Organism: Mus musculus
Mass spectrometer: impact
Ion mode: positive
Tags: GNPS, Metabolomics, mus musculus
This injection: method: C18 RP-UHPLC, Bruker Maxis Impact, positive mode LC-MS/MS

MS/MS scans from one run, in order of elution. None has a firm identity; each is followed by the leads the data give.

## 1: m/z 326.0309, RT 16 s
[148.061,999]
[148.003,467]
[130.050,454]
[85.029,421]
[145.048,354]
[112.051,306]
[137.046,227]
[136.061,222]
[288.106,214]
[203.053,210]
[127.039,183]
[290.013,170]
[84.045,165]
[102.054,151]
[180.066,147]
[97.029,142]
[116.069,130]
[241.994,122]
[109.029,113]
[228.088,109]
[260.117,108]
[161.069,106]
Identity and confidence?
Low-mass fragments fit 137.046 C5H5N4O+, 130.050 C5H8NO3+, 109.029 C6H5O2+, 84.045 C4H6NO+.

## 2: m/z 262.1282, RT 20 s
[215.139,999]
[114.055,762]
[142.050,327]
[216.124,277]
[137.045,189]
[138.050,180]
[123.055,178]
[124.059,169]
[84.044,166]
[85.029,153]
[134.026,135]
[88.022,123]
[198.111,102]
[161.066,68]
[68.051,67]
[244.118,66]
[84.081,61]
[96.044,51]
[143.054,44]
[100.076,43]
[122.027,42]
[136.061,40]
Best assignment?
Tentative composition C11H20NO6+.

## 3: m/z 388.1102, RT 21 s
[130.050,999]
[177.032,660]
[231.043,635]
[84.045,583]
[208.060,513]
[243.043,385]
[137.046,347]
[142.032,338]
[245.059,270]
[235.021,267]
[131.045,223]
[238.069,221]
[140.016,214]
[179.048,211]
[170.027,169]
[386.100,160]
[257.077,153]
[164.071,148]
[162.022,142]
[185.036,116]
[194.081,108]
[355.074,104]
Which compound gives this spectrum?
Low-mass fragments fit 137.046 C5H5N4O+, 130.050 C5H8NO3+, 84.045 C4H6NO+.

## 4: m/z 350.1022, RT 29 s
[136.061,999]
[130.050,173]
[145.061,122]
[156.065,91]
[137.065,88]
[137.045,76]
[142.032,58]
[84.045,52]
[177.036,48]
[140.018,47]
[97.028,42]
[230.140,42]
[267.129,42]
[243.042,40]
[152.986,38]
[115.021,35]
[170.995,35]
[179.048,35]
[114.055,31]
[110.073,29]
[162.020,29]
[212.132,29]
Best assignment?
Low-mass fragments fit 145.061 C5H9N2O3+, 130.050 C5H8NO3+, 84.045 C4H6NO+.

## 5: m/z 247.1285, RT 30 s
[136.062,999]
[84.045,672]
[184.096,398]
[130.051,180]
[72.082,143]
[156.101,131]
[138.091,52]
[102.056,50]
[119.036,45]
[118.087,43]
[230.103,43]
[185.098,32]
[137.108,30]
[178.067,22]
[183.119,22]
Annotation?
Ion C10H19N2O5+, likely [M+H]+ of C10H18N2O5; structure open. Likely class: Carboxylic acids and derivatives. A better scan would help confirm this. (p = 0.92).
Peak formulas, by exact mass: 184.096 = C9H14NO3+ (loss of CH5NO2); 156.101 = C8H14NO2+ (loss of C2H5NO3); 138.091 = C8H12NO+; 130.051 = C5H8NO3+; 118.087 = C5H12NO2+; 102.056 = C4H8NO2+; 84.045 = C4H6NO+; 72.082 = C4H10N+
Chance of each structure for C10H18N2O5 [M+H]+: gamma-glutamylvaline, CC(C)C(NC(=O)CCC(N)C(=O)O)C(=O)O (0.40); 2-amino-5-[[(1S)-1-carboxybutyl]amino]-5-oxopentanoic acid, CCCC(NC(=O)CCC(N)C(=O)O)C(=O)O (0.05); none of these (0.55)

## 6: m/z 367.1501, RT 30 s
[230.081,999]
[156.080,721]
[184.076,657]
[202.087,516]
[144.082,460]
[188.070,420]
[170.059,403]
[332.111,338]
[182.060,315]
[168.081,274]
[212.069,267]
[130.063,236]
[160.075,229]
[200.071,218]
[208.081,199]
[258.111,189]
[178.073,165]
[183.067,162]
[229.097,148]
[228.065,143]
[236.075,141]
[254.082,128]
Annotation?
Possibly a dimer of the ion at 184.076. Low-mass fragments fit 156.080 C11H10N+.

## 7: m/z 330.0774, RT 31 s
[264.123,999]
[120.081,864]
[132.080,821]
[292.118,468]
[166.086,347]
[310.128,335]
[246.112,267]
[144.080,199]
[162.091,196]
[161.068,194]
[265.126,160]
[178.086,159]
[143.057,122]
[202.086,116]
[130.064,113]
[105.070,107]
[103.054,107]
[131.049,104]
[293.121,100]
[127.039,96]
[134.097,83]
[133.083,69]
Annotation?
Low-mass fragments fit 144.080 C10H10N+, 134.097 C9H12N+, 132.080 C9H10N+, 127.039 C6H7O3+, 120.081 C8H10N+, 105.070 C8H9+, 103.054 C8H7+.

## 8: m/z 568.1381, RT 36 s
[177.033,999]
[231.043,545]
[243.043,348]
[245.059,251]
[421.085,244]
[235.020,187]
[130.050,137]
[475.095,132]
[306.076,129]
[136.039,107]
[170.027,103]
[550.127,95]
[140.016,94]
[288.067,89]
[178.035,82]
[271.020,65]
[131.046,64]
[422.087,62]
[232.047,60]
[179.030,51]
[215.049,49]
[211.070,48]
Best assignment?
Low-mass fragments fit 130.050 C5H8NO3+. Formula candidates: C27H26N3O9S+ (score 0.15, explains 97%).

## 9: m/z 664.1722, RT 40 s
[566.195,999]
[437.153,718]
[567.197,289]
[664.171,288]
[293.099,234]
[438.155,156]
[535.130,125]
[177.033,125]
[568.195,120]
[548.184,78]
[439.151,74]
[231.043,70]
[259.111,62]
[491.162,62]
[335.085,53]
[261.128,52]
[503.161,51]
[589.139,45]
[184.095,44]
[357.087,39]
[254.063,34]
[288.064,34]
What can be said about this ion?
Mass differences fit H3PO4 to 566.195, C5H7NO3 to 535.130.

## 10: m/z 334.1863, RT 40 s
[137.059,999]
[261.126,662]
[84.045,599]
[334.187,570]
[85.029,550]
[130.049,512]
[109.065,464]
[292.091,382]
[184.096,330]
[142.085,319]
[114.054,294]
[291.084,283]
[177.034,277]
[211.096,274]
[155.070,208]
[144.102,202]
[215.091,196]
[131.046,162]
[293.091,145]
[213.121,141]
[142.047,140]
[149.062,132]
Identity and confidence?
Likely the lipid CAR 8:1;O3 (C15H27NO7, [M+H]+). (p = 0.79).
Peak formulas, by exact mass: 334.187 = C15H28NO7+ (precursor); 215.091 = C10H15O5+; 184.096 = C9H14NO3+; 155.070 = C8H11O3+; 144.102 = C7H14NO2+; 142.085 = C7H12NO2+; 137.059 = C8H9O2+; 130.049 = C5H8NO3+; 109.065 = C7H9O+; 85.029 = C4H5O2+; 84.045 = C4H6NO+

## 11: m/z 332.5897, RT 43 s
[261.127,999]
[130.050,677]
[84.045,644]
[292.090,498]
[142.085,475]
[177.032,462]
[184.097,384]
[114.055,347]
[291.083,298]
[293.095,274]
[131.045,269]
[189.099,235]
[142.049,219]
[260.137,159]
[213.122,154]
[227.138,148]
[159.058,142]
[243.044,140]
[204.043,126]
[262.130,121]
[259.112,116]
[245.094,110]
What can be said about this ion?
Low-mass fragments fit 130.050 C5H8NO3+, 114.055 C5H8NO2+, 84.045 C4H6NO+.

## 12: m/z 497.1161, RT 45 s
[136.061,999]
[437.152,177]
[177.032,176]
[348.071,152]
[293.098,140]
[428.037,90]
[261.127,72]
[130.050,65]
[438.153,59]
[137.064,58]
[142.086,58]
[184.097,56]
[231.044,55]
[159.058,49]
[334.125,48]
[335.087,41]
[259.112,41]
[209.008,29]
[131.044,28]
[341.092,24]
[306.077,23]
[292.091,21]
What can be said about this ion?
Low-mass fragments fit 142.086 C7H12NO2+, 130.050 C5H8NO3+.

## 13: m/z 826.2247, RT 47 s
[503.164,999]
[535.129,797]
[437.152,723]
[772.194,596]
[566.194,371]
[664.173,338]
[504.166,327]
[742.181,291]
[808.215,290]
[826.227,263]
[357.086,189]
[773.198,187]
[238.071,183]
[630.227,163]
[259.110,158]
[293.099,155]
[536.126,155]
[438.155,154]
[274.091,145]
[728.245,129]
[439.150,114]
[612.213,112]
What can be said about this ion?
Mass differences fit H2O to 808.215, 3 H2O to 772.194, C6H10O5 to 664.173.

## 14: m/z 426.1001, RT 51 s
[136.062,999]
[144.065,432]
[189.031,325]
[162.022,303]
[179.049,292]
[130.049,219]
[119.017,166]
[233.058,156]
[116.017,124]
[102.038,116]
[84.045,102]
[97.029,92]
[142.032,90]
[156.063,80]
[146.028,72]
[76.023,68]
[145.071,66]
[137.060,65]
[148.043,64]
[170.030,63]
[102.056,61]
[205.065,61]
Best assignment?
Low-mass fragments fit 144.065 C6H10NO3+, 136.062 C5H6N5+, 130.049 C5H8NO3+.

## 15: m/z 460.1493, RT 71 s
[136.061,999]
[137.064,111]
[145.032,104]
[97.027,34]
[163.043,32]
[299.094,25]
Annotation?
Unknown.

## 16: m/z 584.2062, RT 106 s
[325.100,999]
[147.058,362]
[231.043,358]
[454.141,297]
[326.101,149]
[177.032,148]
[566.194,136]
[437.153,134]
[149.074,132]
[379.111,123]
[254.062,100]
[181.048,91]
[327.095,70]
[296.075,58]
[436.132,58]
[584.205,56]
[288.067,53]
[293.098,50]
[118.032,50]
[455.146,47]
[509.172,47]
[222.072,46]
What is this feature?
Tentative composition C21H38N5O10S2+. (p = 0.52).
Peak formulas, by exact mass: 584.205 = C21H38N5O10S2+ (precursor); 566.194 = C21H36N5O9S2+ (loss of H2O); 509.172 = C19H33N4O8S2+ (loss of C2H5NO2); 454.141 = C15H28N5O7S2+; 327.095 = C13H19N4O2S2+; 149.074 = C5H13N2OS+; 147.058 = C5H11N2OS+; 118.032 = C4H8NOS+

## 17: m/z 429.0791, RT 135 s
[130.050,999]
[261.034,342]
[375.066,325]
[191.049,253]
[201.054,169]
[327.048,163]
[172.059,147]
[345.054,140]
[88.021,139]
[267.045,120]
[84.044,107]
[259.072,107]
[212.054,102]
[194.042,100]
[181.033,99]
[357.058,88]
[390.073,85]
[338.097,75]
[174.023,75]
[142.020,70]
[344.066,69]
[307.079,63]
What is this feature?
Low-mass fragments fit 130.050 C5H8NO3+, 84.044 C4H6NO+.

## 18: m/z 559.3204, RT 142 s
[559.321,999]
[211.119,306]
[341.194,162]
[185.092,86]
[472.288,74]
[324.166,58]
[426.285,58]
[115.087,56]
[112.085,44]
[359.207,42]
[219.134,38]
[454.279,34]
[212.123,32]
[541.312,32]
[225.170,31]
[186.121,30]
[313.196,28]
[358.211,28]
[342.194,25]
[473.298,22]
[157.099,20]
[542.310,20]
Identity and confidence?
Ion C23H43N8O8+, likely [M+H]+ of C23H42N8O8; structure open. (p = 0.74).
Peak formulas, by exact mass: 559.321 = C23H43N8O8+ (precursor); 472.288 = C20H38N7O6+ (loss of C3H5NO2); 426.285 = C22H34N8O+•; 358.211 = C20H28N3O3+; 341.194 = C14H25N6O4+; 225.170 = C11H21N4O+; 219.134 = C9H19N2O4+; 211.119 = C9H15N4O2+; 185.092 = C8H13N2O3+; 115.087 = C5H11N2O+

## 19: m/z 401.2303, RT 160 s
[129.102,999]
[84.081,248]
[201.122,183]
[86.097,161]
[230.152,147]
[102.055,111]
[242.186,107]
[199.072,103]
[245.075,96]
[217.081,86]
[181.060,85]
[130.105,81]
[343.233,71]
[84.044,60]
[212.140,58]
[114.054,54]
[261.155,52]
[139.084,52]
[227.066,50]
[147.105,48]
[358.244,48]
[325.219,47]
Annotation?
Low-mass fragments fit 114.054 C5H8NO2+, 102.055 C4H8NO2+, 86.097 C5H12N+, 84.081 C5H10N+, 84.044 C4H6NO+.

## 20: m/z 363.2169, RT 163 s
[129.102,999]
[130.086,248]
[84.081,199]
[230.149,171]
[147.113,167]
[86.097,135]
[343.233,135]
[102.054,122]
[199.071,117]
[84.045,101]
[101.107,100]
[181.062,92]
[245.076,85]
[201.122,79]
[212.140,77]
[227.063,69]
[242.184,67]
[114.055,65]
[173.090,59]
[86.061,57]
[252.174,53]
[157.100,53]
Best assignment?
Low-mass fragments fit 147.113 C6H15N2O2+, 130.086 C6H12NO2+, 129.102 C6H13N2O+, 114.055 C5H8NO2+, 102.054 C4H8NO2+, 101.107 C5H13N2+, 86.097 C5H12N+, 84.081 C5H10N+.

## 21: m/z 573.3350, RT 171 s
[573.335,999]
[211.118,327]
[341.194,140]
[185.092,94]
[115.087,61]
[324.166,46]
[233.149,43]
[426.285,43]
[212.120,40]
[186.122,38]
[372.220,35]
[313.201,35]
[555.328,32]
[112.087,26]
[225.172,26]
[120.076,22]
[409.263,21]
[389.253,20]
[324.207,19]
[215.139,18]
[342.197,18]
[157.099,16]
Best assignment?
Ion C24H45N8O8+, likely [M+H]+ of C24H44N8O8; structure open. (p = 0.73).
Peak formulas, by exact mass: 573.335 = C24H45N8O8+ (precursor); 372.220 = C11H30N7O7+; 341.194 = C14H25N6O4+; 233.149 = C10H21N2O4+; 215.139 = C10H19N2O3+; 185.092 = C8H13N2O3+; 120.076 = C3H10N3O2+; 115.087 = C5H11N2O+; 112.087 = C5H10N3+

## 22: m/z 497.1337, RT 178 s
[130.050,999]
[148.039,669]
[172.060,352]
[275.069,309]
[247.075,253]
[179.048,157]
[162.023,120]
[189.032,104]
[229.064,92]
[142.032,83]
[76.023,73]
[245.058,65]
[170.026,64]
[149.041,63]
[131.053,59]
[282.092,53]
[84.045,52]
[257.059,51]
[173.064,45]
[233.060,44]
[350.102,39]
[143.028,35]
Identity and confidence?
Ion C20H25N4O9S+, likely [M+H]+ of C20H24N4O9S; structure open. Likely class: Carboxylic acids and derivatives. (p = 0.81).
Peak formulas, by exact mass: 229.064 = C9H13N2O3S+; 172.060 = C7H10NO4+; 170.026 = C7H8NO2S+; 148.039 = C8H6NO2+; 142.032 = C6H8NOS+; 130.050 = C5H8NO3+; 84.045 = C4H6NO+
Chance of each structure for C20H24N4O9S [M+H]+: CC(=O)NC(CCC(=O)NC(CSC(=O)c1ccccc1NC=O)C(=O)NCC(=O)O)C(=O)O (in silico) (0.10); none of these (0.90)
